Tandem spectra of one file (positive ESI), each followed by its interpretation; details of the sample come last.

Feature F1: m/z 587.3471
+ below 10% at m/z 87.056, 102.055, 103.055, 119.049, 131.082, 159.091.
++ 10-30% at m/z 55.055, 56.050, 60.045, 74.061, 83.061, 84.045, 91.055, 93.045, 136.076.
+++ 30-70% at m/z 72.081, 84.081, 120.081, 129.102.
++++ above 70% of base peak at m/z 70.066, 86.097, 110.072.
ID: Fragments with one fitting formula: 159.091 C10H11N2+, 131.082 C5H11N2O2+, 120.081 C8H10N+, 110.072 C5H8N3+, 103.055 C8H7+, 102.055 C4H8NO2+, 93.045 C5H5N2+, 91.055 C7H7+, 87.056 C3H7N2O+, 86.097 C5H12N+, 84.081 C5H10N+, 84.045 C4H6NO+, 83.061 C4H7N2+, 74.061 C3H8NO+, 72.081 C4H10N+, 70.066 C4H8N+, 60.045 C2H6NO+, 56.050 C3H6N+, 55.055 C4H7+. Often a marker: 120.081 (phenylalanine immonium), 110.072 (histidine immonium), 91.055 (benzyl or tropylium); isomers are possible. Retention time: 6.0 min.

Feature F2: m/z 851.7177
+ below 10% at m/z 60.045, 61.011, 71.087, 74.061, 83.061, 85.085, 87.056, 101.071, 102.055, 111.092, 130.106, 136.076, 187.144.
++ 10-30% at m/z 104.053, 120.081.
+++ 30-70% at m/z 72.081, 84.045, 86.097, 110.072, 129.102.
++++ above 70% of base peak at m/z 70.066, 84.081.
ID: Fragments with one fitting formula: 120.081 C8H10N+, 110.072 C5H8N3+, 102.055 C4H8NO2+, 101.071 C4H9N2O+, 87.056 C3H7N2O+, 86.097 C5H12N+, 84.081 C5H10N+, 84.045 C4H6NO+, 83.061 C4H7N2+, 74.061 C3H8NO+, 72.081 C4H10N+, 70.066 C4H8N+. Often a marker: 120.081 (phenylalanine immonium), 110.072 (histidine immonium), 86.097 (leucine or isoleucine immonium); isomers are possible. Retention time: 6.1 min.

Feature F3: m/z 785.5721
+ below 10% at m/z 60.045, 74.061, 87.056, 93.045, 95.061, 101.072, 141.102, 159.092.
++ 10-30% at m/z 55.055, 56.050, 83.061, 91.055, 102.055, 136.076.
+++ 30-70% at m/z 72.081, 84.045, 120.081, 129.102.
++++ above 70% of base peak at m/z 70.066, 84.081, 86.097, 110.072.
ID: Fragments with one fitting formula: 159.092 C10H11N2+, 120.081 C8H10N+, 110.072 C5H8N3+, 102.055 C4H8NO2+, 101.072 C4H9N2O+, 95.061 C5H7N2+, 93.045 C5H5N2+, 91.055 C7H7+, 87.056 C3H7N2O+, 86.097 C5H12N+, 84.081 C5H10N+, 84.045 C4H6NO+, 83.061 C4H7N2+, 74.061 C3H8NO+, 72.081 C4H10N+, 70.066 C4H8N+, 60.045 C2H6NO+, 56.050 C3H6N+, 55.055 C4H7+. Often a marker: 120.081 (phenylalanine immonium), 110.072 (histidine immonium), 84.081 (lysine or pipecolate immonium); isomers are possible. Retention time: 6.1 min.

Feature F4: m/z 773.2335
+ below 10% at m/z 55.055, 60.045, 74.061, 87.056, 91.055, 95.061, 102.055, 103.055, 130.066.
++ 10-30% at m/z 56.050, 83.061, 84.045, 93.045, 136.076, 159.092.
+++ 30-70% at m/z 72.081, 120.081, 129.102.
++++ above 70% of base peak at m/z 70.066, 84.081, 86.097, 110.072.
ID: Fragments with one fitting formula: 159.092 C10H11N2+, 130.066 C9H8N+, 120.081 C8H10N+, 110.072 C5H8N3+, 103.055 C8H7+, 102.055 C4H8NO2+, 95.061 C5H7N2+, 93.045 C5H5N2+, 91.055 C7H7+, 87.056 C3H7N2O+, 86.097 C5H12N+, 84.081 C5H10N+, 84.045 C4H6NO+, 83.061 C4H7N2+, 74.061 C3H8NO+, 72.081 C4H10N+, 70.066 C4H8N+, 60.045 C2H6NO+, 56.050 C3H6N+, 55.055 C4H7+. Often a marker: 120.081 (phenylalanine immonium), 110.072 (histidine immonium), 86.097 (leucine or isoleucine immonium); isomers are possible. Retention time: 6.0 min.

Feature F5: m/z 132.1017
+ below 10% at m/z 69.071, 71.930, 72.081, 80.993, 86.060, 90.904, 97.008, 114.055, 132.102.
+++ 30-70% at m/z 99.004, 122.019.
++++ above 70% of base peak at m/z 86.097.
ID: C6H14NO2+; most likely C6H13NO2 as [M+H]+. No structure assigned. Some main peaks are unassigned, so the spectrum may be mixed. Retention time: 6.7 min.

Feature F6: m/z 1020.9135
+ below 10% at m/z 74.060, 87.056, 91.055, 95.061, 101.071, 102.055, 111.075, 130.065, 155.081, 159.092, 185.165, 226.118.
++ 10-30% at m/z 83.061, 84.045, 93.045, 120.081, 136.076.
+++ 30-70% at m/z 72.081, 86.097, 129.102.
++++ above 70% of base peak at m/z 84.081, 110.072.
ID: Fragments with one fitting formula: 159.092 C10H11N2+, 130.065 C9H8N+, 120.081 C8H10N+, 110.072 C5H8N3+, 102.055 C4H8NO2+, 95.061 C5H7N2+, 93.045 C5H5N2+, 91.055 C7H7+, 86.097 C5H12N+, 84.081 C5H10N+, 84.045 C4H6NO+, 83.061 C4H7N2+, 74.060 C3H8NO+, 72.081 C4H10N+. Often a marker: 120.081 (phenylalanine immonium), 110.072 (histidine immonium), 86.097 (leucine or isoleucine immonium); isomers are possible. Retention time: 6.1 min.

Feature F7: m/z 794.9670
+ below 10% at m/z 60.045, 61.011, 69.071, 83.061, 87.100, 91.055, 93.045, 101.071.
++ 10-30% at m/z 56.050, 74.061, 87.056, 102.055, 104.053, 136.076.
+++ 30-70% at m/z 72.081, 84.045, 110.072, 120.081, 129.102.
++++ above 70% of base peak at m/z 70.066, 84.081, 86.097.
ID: Fragments with one fitting formula: 136.076 C8H10NO+, 120.081 C8H10N+, 110.072 C5H8N3+, 102.055 C4H8NO2+, 101.071 C4H9N2O+, 93.045 C5H5N2+, 91.055 C7H7+, 87.056 C3H7N2O+, 86.097 C5H12N+, 84.081 C5H10N+, 84.045 C4H6NO+, 83.061 C4H7N2+, 74.061 C3H8NO+, 72.081 C4H10N+, 70.066 C4H8N+, 69.071 C5H9+, 60.045 C2H6NO+, 56.050 C3H6N+. Often a marker: 120.081 (phenylalanine immonium), 110.072 (histidine immonium), 86.097 (leucine or isoleucine immonium); isomers are possible. Retention time: 6.1 min.

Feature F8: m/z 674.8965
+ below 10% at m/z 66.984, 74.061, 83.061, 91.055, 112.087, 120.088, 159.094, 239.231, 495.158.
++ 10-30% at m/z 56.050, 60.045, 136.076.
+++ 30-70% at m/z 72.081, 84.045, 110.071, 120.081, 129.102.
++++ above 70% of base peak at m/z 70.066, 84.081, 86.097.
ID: Fragments with one fitting formula: 120.081 C8H10N+, 112.087 C5H10N3+, 110.071 C5H8N3+, 91.055 C7H7+, 86.097 C5H12N+, 84.081 C5H10N+, 84.045 C4H6NO+, 83.061 C4H7N2+, 74.061 C3H8NO+, 72.081 C4H10N+, 70.066 C4H8N+, 60.045 C2H6NO+, 56.050 C3H6N+. Often a marker: 120.081 (phenylalanine immonium), 110.071 (histidine immonium), 86.097 (leucine or isoleucine immonium); isomers are possible. Retention time: 6.1 min.

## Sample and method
Organism: Golden Syrian hamster
Mass spectrometer: Q Exactive Plus
Health: infected with Leishmania donovani
Material: spleen
Treatment: no antibiotics
Method: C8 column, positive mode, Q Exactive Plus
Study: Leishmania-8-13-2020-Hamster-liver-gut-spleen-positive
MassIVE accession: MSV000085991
